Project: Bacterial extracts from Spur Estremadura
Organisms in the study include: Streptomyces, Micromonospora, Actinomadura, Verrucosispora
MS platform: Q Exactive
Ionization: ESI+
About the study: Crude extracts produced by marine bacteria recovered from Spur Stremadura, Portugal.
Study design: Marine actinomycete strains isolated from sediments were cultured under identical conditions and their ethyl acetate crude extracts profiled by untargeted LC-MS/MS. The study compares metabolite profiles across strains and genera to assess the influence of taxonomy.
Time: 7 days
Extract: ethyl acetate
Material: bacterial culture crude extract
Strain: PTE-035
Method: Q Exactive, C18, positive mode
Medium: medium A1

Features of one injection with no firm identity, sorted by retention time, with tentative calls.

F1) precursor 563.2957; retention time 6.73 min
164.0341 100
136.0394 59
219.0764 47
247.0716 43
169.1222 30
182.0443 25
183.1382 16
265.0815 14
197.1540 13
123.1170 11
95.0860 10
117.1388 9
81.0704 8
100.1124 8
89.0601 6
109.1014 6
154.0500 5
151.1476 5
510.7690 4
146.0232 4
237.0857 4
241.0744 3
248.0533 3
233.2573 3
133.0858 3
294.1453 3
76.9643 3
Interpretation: [M+H]+ of C29H42N2O9; a weak lead is CCC(C)CCCC1C(=O)OC(C)C(NC(=O)c2cccc(NC=O)c2O)C(=O)OC(C)C1OC(=O)CC(C)C or something close to it. Confidence 0.52.
Peak assignments: m/z 81.0704 C6H9+; m/z 89.0601 C4H9O2+; m/z 95.0860 C7H11+; m/z 100.1124 C6H14N+; m/z 109.1014 C8H13+; m/z 117.1388 C6H17N2+; m/z 123.1170 C9H15+; m/z 136.0394 C7H6NO2+; m/z 151.1476 C11H19+; m/z 154.0500 C7H8NO3+; m/z 164.0341 C8H6NO3+; m/z 169.1222 C10H17O2+; m/z 182.0443 C8H8NO4+; m/z 183.1382 C11H19O2+; m/z 197.1540 C12H21O2+; m/z 219.0764 C11H11N2O3+; m/z 247.0716 C12H11N2O4+; m/z 265.0815 C12H13N2O5+

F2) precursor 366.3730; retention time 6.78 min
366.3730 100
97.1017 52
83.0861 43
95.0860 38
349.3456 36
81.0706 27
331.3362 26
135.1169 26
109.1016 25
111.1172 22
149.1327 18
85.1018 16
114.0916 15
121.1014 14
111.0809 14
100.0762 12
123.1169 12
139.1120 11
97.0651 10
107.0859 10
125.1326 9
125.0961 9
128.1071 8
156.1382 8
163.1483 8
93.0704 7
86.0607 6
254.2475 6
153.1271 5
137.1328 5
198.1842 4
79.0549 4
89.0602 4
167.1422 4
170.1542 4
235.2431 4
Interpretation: Tentatively the lipid FA 24:1 amide (C24H47NO, [M+H]+). Confidence 0.54.
Peak assignments: m/z 79.0549 C6H7+; m/z 81.0706 C6H9+; m/z 83.0861 C6H11+; m/z 85.1018 C6H13+; m/z 86.0607 C4H8NO+; m/z 93.0704 C7H9+; m/z 95.0860 C7H11+; m/z 97.0651 C6H9O+; m/z 97.1017 C7H13+; m/z 100.0762 C5H10NO+; m/z 107.0859 C8H11+; m/z 109.1016 C8H13+; m/z 111.0809 C7H11O+; m/z 111.1172 C8H15+; m/z 114.0916 C6H12NO+; m/z 121.1014 C9H13+; m/z 123.1169 C9H15+; m/z 125.0961 C8H13O+; m/z 125.1326 C9H17+; m/z 128.1071 C7H14NO+; m/z 135.1169 C10H15+; m/z 137.1328 C10H17+; m/z 139.1120 C9H15O+; m/z 149.1327 C11H17+; m/z 153.1271 C10H17O+; m/z 156.1382 C9H18NO+; m/z 163.1483 C12H19+; m/z 167.1422 C11H19O+ (C13H29N lost); m/z 170.1542 C10H20NO+ (C14H28 lost); m/z 198.1842 C12H24NO+ (C12H24 lost); m/z 235.2431 C17H31+ (C7H17NO lost); m/z 254.2475 C16H32NO+ (C8H16 lost); m/z 331.3362 C24H43+ (H2O + NH3 lost); m/z 349.3456 C24H45O+ (NH3 lost); m/z 366.3730 C24H48NO+ (precursor)

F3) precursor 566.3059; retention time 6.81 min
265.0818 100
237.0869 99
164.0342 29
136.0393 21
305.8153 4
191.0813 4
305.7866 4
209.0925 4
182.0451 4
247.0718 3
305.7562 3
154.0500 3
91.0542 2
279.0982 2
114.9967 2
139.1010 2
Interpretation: Likely Antimycin A, CCCCCCC1C(=O)OC(C)C(NC(=O)c2cccc(NC=O)c2O)C(=O)OC(C)C1OC(=O)CC(C)C (C28H40N2O9, [M+NH4]+). Confidence 0.73.
Peak assignments: m/z 136.0393 C7H6NO2+ (*c1cccc(NC=O)c1O); m/z 164.0342 C8H6NO3+ (*C(=O)c1cccc(NC=O)c1O); m/z 191.0813 C10H11N2O2+; m/z 209.0925 C10H13N2O3+; m/z 237.0869 C11H13N2O4+; m/z 265.0818 C12H13N2O5+
Ranked candidates for C28H40N2O9 [M+NH4]+: Antimycin A, CCCCCCC1C(=O)OC(C)C(NC(=O)c2cccc(NC=O)c2O)C(=O)OC(C)C1OC(=O)CC(C)C: 0.73; Antimycin A1a, CCCCCCC1C(=O)OC(C)C(NC(=O)c2cccc(NC=O)c2O)C(=O)OC(C)C1OC(=O)C(C)CC: 0.07; none of these: 0.20

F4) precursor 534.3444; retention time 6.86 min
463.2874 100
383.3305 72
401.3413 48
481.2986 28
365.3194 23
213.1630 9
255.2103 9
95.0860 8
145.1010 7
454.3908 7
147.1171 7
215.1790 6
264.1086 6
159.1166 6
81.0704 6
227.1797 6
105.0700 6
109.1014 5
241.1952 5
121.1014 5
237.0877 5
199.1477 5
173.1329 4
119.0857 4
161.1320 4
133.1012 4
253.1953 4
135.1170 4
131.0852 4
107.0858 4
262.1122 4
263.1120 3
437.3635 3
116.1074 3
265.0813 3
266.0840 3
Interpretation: Likely formula C27H48O7S ([M+NH4]+, ion C27H52NO7S+).

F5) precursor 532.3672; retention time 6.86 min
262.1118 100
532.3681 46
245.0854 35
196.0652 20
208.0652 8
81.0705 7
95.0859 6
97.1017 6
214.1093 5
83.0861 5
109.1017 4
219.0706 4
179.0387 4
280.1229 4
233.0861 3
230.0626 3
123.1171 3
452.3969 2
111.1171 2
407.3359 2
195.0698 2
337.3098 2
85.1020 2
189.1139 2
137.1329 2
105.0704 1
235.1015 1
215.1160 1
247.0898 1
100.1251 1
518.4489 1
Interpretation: Low-mass fragments fit 97.1017 C7H13+, 95.0859 C7H11+, 81.0705 C6H9+.

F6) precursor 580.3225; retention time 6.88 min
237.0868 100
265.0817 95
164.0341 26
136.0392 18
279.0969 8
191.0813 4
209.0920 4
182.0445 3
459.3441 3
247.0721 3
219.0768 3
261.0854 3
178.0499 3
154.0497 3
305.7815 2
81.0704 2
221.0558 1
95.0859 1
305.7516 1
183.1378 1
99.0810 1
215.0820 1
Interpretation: Likely formula C29H42N2O9 ([M+NH4]+, ion C29H46N3O9+). Confidence 0.99.
Peak assignments: m/z 136.0392 C7H6NO2+; m/z 164.0341 C8H6NO3+; m/z 191.0813 C10H11N2O2+; m/z 209.0920 C10H13N2O3+; m/z 237.0868 C11H13N2O4+; m/z 265.0817 C12H13N2O5+; m/z 279.0969 C13H15N2O5+
Ranked candidates for C29H42N2O9 [M+NH4]+: Antimycin A15, CCCCCCC1C(=O)OC(C)C(NC(=O)c2cccc(NC=O)c2O)C(=O)OC(C)C1OC(=O)CCC(C)C: 0.06; CCCCCCC1C(=O)OC(C)C(NC(=O)c2cccc(NC=O)c2O)C(=O)OC(C)C1OC(=O)CCCCC: 0.04; none of these: 0.90

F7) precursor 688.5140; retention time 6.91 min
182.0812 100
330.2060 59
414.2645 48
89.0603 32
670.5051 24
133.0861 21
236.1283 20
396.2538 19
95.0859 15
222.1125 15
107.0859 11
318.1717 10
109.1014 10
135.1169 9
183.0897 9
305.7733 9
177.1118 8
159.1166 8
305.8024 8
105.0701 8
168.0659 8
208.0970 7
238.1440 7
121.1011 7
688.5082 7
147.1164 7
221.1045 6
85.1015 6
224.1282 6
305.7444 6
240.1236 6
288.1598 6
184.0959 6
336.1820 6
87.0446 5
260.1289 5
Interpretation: Likely formula C41H69NO7 ([M+H]+, ion C41H70NO7+). Confidence 0.89.
Peak assignments: m/z 85.1015 C6H13+; m/z 87.0446 C4H7O2+; m/z 95.0859 C7H11+; m/z 105.0701 C8H9+; m/z 107.0859 C8H11+; m/z 109.1014 C8H13+; m/z 121.1011 C9H13+; m/z 135.1169 C10H15+; m/z 147.1164 C11H15+; m/z 159.1166 C12H15+; m/z 168.0659 C8H10NO3+; m/z 182.0812 C9H12NO3+; m/z 184.0959 C9H14NO3+; m/z 208.0970 C11H14NO3+; m/z 222.1125 C12H16NO3+; m/z 224.1282 C12H18NO3+; m/z 236.1283 C13H18NO3+; m/z 238.1440 C13H20NO3+; m/z 240.1236 C12H18NO4+; m/z 260.1289 C15H18NO3+; m/z 288.1598 C17H22NO3+; m/z 318.1717 C18H24NO4+; m/z 330.2060 C20H28NO3+; m/z 336.1820 C18H26NO5+; m/z 396.2538 C22H36O6+•; m/z 414.2645 C25H36NO4+; m/z 670.5051 C41H68NO6+ (H2O lost); m/z 688.5082 C41H70NO7+ (precursor)

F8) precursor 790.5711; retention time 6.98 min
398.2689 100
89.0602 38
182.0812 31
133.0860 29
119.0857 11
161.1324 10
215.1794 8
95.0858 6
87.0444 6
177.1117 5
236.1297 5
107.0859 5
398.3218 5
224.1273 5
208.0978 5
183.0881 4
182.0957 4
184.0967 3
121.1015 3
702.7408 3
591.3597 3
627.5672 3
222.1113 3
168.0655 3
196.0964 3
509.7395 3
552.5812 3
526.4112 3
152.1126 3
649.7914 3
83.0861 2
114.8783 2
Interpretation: Low-mass fragments fit 161.1324 C12H17+, 119.0857 C9H11+, 107.0859 C8H11+, 95.0858 C7H11+, 89.0602 C4H9O2+, 87.0444 C4H7O2+. Commonly read as 89.0602 (polyethylene glycol unit), though other structures fit.
